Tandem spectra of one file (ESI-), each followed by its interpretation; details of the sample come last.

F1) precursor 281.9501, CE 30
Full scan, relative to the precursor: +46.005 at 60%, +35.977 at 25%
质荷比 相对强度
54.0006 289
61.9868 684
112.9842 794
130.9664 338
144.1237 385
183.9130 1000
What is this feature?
Likely inorganic or metal-containing ion. It comes off at 3034 s.

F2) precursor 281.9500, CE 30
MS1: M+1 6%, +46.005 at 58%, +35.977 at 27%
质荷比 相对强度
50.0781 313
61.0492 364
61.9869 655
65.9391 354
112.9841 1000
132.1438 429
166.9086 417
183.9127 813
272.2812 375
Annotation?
Likely inorganic or metal-containing ion. It comes off at 3082 s.

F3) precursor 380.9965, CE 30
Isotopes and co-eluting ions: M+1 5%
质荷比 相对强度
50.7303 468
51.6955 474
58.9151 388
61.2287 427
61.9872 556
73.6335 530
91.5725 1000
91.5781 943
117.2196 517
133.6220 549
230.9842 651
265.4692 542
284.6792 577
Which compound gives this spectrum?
Likely inorganic or metal-containing ion. This scan alone may not settle the call. It comes off at 3020 s.

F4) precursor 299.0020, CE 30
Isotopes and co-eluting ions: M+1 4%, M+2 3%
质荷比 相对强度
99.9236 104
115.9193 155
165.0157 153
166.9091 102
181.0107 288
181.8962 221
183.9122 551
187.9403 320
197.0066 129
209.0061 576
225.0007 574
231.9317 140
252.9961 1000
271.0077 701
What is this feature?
Mass differences fit CO to 271.0077, CH2O2 to 252.9961. It comes off at 3014 s.

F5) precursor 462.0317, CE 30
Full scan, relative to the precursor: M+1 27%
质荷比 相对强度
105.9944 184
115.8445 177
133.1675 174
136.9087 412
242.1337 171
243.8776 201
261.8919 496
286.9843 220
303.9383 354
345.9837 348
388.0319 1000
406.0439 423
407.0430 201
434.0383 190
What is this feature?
Mass differences fit CO to 434.0383, C2H2O3 to 388.0319. It comes off at 3160 s.

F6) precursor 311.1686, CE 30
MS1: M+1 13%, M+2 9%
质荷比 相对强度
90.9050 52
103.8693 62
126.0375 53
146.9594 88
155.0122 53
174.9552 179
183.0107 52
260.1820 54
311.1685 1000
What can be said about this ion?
Ion formula probably C17H27O3S-. This spectrum alone may not be enough to confirm it. It comes off at 3156 s.

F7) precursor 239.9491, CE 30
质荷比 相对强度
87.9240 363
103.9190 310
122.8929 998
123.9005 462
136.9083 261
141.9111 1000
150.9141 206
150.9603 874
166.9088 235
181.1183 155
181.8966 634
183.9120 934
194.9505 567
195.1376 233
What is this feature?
Likely inorganic or metal-containing ion. It comes off at 3154 s.

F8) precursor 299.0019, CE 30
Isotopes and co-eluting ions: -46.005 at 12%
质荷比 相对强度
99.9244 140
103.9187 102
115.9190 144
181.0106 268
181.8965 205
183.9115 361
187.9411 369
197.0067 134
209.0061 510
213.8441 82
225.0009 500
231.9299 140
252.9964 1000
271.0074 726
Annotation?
Mass differences fit CO to 271.0074, CH2O2 to 252.9964. Candidate ion formulas, none certain: C7H11N2O7S2- (45% of fragment height). It comes off at 3115 s.

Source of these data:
Study organism: Reticulitermes speratus
Mass spectrometer: Q Exactive
Run details: organism: Reticulitermes speratus; isolate: PKMC_MT552; tissue: Primary king midgut content; sex: male
